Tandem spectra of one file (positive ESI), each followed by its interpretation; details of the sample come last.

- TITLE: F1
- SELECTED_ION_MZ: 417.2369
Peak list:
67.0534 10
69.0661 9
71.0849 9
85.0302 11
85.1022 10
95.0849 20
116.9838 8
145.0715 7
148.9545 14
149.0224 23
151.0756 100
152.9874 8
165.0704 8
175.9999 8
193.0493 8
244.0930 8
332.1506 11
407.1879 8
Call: Likely formula C23H32N2O5 ([M+H]+, ion C23H33N2O5+). A better scan would help confirm this. RT 24.5 min.
Peaks: m/z 67.0534 C5H7+; m/z 71.0849 C5H11+; m/z 95.0849 C7H11+; m/z 149.0224 C8H5O3+; m/z 151.0756 C9H11O2+; m/z 165.0704 C13H9+; m/z 193.0493 C10H9O4+

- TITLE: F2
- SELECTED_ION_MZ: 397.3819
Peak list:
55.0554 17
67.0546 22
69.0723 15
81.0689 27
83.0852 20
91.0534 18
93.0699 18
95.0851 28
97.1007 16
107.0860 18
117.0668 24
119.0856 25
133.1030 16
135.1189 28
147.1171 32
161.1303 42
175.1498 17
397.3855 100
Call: Fragments with one fitting formula: 147.1171 C11H15+, 119.0856 C9H11+, 107.0860 C8H11+, 97.1007 C7H13+, 95.0851 C7H11+, 93.0699 C7H9+, 91.0534 C7H7+, 83.0852 C6H11+, 67.0546 C5H7+. Often a marker: 91.0534 (benzyl or tropylium); isomers are possible. No formula scored well. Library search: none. RT 24.6 min.

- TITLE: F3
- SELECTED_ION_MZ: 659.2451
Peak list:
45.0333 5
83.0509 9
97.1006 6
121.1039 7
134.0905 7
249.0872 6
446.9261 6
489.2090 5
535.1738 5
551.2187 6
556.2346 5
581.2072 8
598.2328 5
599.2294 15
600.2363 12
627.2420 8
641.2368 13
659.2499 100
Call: Ion formula probably C36H36N4NaO7+. This ion alone may not settle the call. RT 24.6 min.
Peaks: m/z 45.0333 C2H5O+; m/z 97.1006 C7H13+; m/z 551.2187 C33H31N2O6+; m/z 556.2346 C33H34NO7+; m/z 598.2328 C35H33N3NaO5+ loss of CH3NO2; m/z 599.2294 C36H31N4O5+ loss of H5NaO2; m/z 641.2368 C36H34N4NaO6+ loss of H2O; m/z 659.2499 C36H36N4NaO7+ precursor

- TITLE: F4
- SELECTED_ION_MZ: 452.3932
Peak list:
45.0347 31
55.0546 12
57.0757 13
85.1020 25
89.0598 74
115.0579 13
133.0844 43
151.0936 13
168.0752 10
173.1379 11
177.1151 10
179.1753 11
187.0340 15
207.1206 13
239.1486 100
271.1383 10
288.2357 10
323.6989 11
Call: Ion formula probably C24H54NO6+. A better scan would help confirm this. RT 24.6 min.

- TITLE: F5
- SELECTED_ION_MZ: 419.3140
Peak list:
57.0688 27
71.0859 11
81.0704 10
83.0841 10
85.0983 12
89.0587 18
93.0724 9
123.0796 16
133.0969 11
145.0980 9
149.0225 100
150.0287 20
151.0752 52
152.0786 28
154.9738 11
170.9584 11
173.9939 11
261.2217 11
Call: Likely formula C26H42O4 ([M+H]+, ion C26H43O4+). Class: Benzene and substituted derivatives. RT 24.6 min.
Peaks: m/z 57.0688 C4H9+; m/z 71.0859 C5H11+; m/z 81.0704 C6H9+; m/z 123.0796 C8H11O+; m/z 149.0225 C8H5O3+; m/z 151.0752 C9H11O2+; m/z 261.2217 C18H29O+
Candidates for C26H42O4 [M+H]+, with the chance of each: 25% Diisononyl phthalate, CC(C)CCCCCCOC(=O)c1ccccc1C(=O)OCCCCCCC(C)C; 4% Octyl decyl phthalate, CCCCCCCCCCOC(=O)c1ccccc1C(=O)OCCCCCCCC; 4% bis(2-ethylheptyl) benzene-1,2-dicarboxylate, CCCCCC(CC)COC(=O)c1ccccc1C(=O)OCC(CC)CCCCC; 4% bis(4,5,5-trimethylhexyl) benzene-1,2-dicarboxylate, CC(CCCOC(=O)c1ccccc1C(=O)OCCCC(C)C(C)(C)C)C(C)(C)C; 63% other

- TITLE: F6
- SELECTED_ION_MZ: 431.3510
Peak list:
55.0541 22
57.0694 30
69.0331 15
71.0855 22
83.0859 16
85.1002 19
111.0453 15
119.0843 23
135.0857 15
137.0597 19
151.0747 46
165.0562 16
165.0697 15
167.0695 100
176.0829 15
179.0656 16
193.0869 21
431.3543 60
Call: Formula candidates: C28H47O3+ (56% of fragment height). Assuming C28H47O3+: assigned ions: 167.0695 C9H11O3+, 165.0697 C13H9+, 151.0747 C9H11O2+, 137.0597 C8H9O2+, 85.1002 C6H13+, 83.0859 C6H11+, 71.0855 C5H11+, 69.0331 C4H5O+, 57.0694 C4H9+, 55.0541 C4H7+. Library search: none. RT 24.6 min.

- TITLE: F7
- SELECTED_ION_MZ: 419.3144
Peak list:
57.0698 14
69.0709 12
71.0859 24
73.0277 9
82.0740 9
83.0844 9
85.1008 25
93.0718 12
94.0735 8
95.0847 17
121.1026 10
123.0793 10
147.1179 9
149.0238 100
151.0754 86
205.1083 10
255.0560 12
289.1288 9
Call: Likely formula C26H42O4 ([M+H]+, ion C26H43O4+). Class: Benzene and substituted derivatives. RT 24.7 min.
Peaks: m/z 57.0698 C4H9+; m/z 71.0859 C5H11+; m/z 73.0277 C3H5O2+; m/z 83.0844 C6H11+; m/z 85.1008 C6H13+; m/z 95.0847 C7H11+; m/z 149.0238 C8H5O3+; m/z 151.0754 C9H11O2+

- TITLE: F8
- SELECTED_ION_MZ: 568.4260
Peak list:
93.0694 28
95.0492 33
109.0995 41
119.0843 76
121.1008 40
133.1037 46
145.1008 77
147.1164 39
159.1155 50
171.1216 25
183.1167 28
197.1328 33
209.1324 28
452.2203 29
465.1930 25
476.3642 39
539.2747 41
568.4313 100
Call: Fragments with one fitting formula: 147.1164 C11H15+, 145.1008 C11H13+, 121.1008 C9H13+, 95.0492 C6H7O+, 93.0694 C7H9+. No formula scored well. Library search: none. RT 24.7 min.

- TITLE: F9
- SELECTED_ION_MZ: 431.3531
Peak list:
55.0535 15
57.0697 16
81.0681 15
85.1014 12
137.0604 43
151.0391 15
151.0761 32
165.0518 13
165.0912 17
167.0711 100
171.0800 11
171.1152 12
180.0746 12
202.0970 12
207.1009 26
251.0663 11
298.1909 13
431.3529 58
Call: Fragments with one fitting formula: 165.0912 C10H13O2+, 85.1014 C6H13+, 57.0697 C4H9+, 55.0535 C4H7+. No formula scored well. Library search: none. RT 24.7 min.

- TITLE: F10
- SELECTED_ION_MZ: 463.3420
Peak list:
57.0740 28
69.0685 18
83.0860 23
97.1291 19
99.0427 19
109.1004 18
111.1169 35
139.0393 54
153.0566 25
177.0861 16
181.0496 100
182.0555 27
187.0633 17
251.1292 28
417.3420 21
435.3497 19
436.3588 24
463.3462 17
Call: The ion is C28H47O5+. A better scan would help confirm this. RT 24.7 min.

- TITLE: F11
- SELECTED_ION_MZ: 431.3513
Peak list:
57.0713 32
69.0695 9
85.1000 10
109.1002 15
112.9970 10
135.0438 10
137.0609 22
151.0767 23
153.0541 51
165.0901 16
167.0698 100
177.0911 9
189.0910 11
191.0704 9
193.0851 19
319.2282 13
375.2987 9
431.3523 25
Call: Ion formula probably C28H47O3+. RT 24.7 min.
Peaks: m/z 69.0695 C5H9+; m/z 109.1002 C8H13+; m/z 135.0438 C8H7O2+; m/z 153.0541 C8H9O3+; m/z 165.0901 C10H13O2+; m/z 167.0698 C9H11O3+; m/z 177.0911 C11H13O2+; m/z 189.0910 C12H13O2+; m/z 191.0704 C11H11O3+; m/z 193.0851 C11H13O3+; m/z 431.3523 C28H47O3+ precursor

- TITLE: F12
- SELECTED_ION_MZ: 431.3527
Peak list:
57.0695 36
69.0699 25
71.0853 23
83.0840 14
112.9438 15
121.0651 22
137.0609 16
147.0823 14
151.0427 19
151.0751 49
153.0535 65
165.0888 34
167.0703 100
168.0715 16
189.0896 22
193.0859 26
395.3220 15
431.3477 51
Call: Fragments with one fitting formula: 121.0651 C8H9O+, 71.0853 C5H11+, 69.0699 C5H9+, 57.0695 C4H9+. No formula scored well. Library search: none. RT 24.7 min.

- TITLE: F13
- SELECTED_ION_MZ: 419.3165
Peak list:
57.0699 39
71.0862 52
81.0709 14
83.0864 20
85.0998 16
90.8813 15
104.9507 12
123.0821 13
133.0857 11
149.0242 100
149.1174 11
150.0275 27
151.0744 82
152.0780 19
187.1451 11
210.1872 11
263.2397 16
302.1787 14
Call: The ion is C26H43O4+. A better scan would help confirm this. RT 24.7 min.

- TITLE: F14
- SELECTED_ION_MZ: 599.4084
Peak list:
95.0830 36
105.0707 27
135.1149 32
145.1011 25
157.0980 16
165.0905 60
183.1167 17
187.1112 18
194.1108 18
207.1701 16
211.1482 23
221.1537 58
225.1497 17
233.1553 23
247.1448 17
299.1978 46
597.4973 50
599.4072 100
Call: Fragments with one fitting formula: 145.1011 C11H13+. No formula scored well. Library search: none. RT 24.7 min.

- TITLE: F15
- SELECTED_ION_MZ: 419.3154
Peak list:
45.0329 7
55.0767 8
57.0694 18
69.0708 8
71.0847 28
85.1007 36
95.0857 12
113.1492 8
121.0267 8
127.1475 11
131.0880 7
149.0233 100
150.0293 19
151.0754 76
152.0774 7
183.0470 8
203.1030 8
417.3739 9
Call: Ion formula probably C26H43O4+. Class: Benzene and substituted derivatives. RT 24.7 min.
Peaks: m/z 45.0329 C2H5O+; m/z 57.0694 C4H9+; m/z 71.0847 C5H11+; m/z 85.1007 C6H13+; m/z 95.0857 C7H11+; m/z 127.1475 C9H19+; m/z 149.0233 C8H5O3+; m/z 151.0754 C9H11O2+

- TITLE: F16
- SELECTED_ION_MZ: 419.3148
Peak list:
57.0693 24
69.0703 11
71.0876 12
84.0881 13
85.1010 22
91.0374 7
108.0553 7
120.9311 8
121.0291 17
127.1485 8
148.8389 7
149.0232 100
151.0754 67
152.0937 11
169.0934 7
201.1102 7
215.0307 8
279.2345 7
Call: Likely formula C26H42O4 ([M+H]+, ion C26H43O4+). Class: Benzene and substituted derivatives. RT 24.7 min.
Peaks: m/z 57.0693 C4H9+; m/z 69.0703 C5H9+; m/z 85.1010 C6H13+; m/z 121.0291 C7H5O2+; m/z 127.1485 C9H19+; m/z 149.0232 C8H5O3+; m/z 151.0754 C9H11O2+
Candidates for C26H42O4 [M+H]+, with the chance of each: 9% Diisononyl phthalate, CC(C)CCCCCCOC(=O)c1ccccc1C(=O)OCCCCCCC(C)C; 7% Octyl decyl phthalate, CCCCCCCCCCOC(=O)c1ccccc1C(=O)OCCCCCCCC; 7% bis(6,6-dimethylheptyl) benzene-1,2-dicarboxylate, CC(C)(C)CCCCCOC(=O)c1ccccc1C(=O)OCCCCCC(C)(C)C; 5% 2-octadecoxycarbonylbenzoic acid, CCCCCCCCCCCCCCCCCCOC(=O)c1ccccc1C(=O)O; 5% Dinonyl phthalate, CCCCCCCCCOC(=O)c1ccccc1C(=O)OCCCCCCCCC; 67% other

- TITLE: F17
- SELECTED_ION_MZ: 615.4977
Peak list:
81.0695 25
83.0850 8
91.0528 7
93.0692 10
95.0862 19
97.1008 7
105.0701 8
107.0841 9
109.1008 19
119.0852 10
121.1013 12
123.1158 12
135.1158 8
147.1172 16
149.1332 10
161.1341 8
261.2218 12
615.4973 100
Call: Ion formula probably C39H67O5+. RT 24.7 min.
Peaks: m/z 81.0695 C6H9+; m/z 83.0850 C6H11+; m/z 93.0692 C7H9+; m/z 95.0862 C7H11+; m/z 97.1008 C7H13+; m/z 105.0701 C8H9+; m/z 109.1008 C8H13+; m/z 119.0852 C9H11+; m/z 121.1013 C9H13+; m/z 123.1158 C9H15+; m/z 135.1158 C10H15+; m/z 147.1172 C11H15+; m/z 149.1332 C11H17+; m/z 261.2218 C18H29O+; m/z 615.4973 C39H67O5+ precursor

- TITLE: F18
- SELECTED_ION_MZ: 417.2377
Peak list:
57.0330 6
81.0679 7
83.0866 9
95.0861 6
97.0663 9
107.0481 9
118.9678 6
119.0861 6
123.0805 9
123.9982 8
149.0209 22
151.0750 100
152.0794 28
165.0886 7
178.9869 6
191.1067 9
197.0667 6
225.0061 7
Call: Ion formula probably C23H33N2O5+. A better scan would help confirm this. RT 24.7 min.
Peaks: m/z 57.0330 C3H5O+; m/z 95.0861 C7H11+; m/z 107.0481 C7H7O+; m/z 119.0861 C9H11+; m/z 123.0805 C8H11O+; m/z 151.0750 C9H11O2+; m/z 191.1067 C12H15O2+

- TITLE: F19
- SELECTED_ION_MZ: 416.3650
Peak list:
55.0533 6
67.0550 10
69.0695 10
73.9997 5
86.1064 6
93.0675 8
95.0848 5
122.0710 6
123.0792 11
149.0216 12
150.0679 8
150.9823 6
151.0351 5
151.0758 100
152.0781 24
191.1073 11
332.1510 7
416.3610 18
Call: Fragments with one fitting formula: 151.0758 C9H11O2+, 122.0710 C6H8N3+, 95.0848 C7H11+, 69.0695 C5H9+. No formula scored well. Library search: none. RT 24.7 min.

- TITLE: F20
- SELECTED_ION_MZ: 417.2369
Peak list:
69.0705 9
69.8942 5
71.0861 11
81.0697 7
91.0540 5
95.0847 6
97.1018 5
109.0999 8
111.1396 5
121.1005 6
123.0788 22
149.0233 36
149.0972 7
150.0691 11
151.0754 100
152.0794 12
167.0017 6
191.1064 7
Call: Ion formula probably C23H33N2O5+. A better scan would help confirm this. RT 24.7 min.
Peaks: m/z 69.0705 C5H9+; m/z 71.0861 C5H11+; m/z 81.0697 C6H9+; m/z 91.0540 C7H7+; m/z 95.0847 C7H11+; m/z 97.1018 C7H13+; m/z 121.1005 C9H13+; m/z 149.0233 C8H5O3+; m/z 151.0754 C9H11O2+; m/z 191.1064 C12H15O2+

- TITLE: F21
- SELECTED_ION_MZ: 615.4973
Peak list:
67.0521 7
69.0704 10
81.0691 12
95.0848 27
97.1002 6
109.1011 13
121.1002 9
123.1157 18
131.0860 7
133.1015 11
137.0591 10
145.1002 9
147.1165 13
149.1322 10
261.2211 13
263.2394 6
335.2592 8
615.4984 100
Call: Likely formula C39H66O5 ([M+H]+, ion C39H67O5+). RT 24.8 min.
Peaks: m/z 69.0704 C5H9+; m/z 81.0691 C6H9+; m/z 95.0848 C7H11+; m/z 97.1002 C7H13+; m/z 109.1011 C8H13+; m/z 121.1002 C9H13+; m/z 123.1157 C9H15+; m/z 131.0860 C10H11+; m/z 133.1015 C10H13+; m/z 137.0591 C8H9O2+; m/z 145.1002 C11H13+; m/z 147.1165 C11H15+; m/z 149.1322 C11H17+; m/z 261.2211 C18H29O+; m/z 335.2592 C21H35O3+; m/z 615.4984 C39H67O5+ precursor

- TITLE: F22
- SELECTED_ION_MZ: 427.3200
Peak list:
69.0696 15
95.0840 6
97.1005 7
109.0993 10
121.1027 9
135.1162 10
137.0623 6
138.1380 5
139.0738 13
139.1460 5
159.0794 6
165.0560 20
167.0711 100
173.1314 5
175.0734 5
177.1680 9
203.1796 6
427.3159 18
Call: Ion formula probably C28H43O3+. RT 24.8 min.

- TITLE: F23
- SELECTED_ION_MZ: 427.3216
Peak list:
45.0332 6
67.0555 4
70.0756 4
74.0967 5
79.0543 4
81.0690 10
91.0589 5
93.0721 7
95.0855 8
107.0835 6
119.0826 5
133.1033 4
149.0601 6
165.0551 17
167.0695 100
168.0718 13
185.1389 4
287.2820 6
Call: The ion is C28H43O3+. A better scan would help confirm this. RT 24.8 min.
Peaks: m/z 45.0332 C2H5O+; m/z 79.0543 C6H7+; m/z 81.0690 C6H9+; m/z 95.0855 C7H11+; m/z 149.0601 C9H9O2+; m/z 165.0551 C9H9O3+; m/z 167.0695 C9H11O3+
Candidates for C28H42O3 [M+H]+, with the chance of each: 11% CC(C)=CCCC(C)=CCCC(C)=CCCC1(C)CCc2c(C)c(C)c(O)c(O)c2O1; 11% CC(C)=CCCC(C)=CCCC(C)=CCCC1(C)CCc2c(C)c(OO)cc(C)c2O1; 9% CC(C)=CCCC(C)=CCCC(C)=CCCC1(C)CCc2cc(OO)c(C)c(C)c2O1; 69% other

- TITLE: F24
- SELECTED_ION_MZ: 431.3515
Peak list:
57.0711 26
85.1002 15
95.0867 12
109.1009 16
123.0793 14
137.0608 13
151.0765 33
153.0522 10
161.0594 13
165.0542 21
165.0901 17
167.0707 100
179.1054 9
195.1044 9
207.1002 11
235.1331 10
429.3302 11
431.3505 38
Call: Ion formula probably C28H47O3+. RT 24.8 min.
Peaks: m/z 85.1002 C6H13+; m/z 109.1009 C8H13+; m/z 123.0793 C8H11O+; m/z 161.0594 C10H9O2+; m/z 165.0542 C9H9O3+; m/z 165.0901 C10H13O2+; m/z 167.0707 C9H11O3+; m/z 235.1331 C14H19O3+; m/z 431.3505 C28H47O3+ precursor

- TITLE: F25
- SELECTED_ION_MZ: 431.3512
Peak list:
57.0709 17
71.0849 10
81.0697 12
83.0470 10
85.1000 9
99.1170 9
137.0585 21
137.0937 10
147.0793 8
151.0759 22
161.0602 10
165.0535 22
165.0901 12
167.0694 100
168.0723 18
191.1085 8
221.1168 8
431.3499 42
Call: Ion formula probably C28H47O3+. RT 24.9 min.
Peaks: m/z 71.0849 C5H11+; m/z 81.0697 C6H9+; m/z 99.1170 C7H15+; m/z 147.0793 C10H11O+; m/z 151.0759 C9H11O2+; m/z 161.0602 C10H9O2+; m/z 165.0535 C9H9O3+; m/z 165.0901 C10H13O2+; m/z 167.0694 C9H11O3+; m/z 221.1168 C13H17O3+; m/z 431.3499 C28H47O3+ precursor

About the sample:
Species: Nepenthes x ventrata
MS platform: Bruker Daltonics maXis series
Preparation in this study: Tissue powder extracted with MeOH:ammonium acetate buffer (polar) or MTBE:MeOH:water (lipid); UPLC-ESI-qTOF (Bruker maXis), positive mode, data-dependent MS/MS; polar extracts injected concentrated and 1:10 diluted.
Time: 72 h
Material: leaf blade
Extract: polar (methanol buffer)
Method: concentrated injection, positive mode
Treatment: untreated (no prey)
Dataset: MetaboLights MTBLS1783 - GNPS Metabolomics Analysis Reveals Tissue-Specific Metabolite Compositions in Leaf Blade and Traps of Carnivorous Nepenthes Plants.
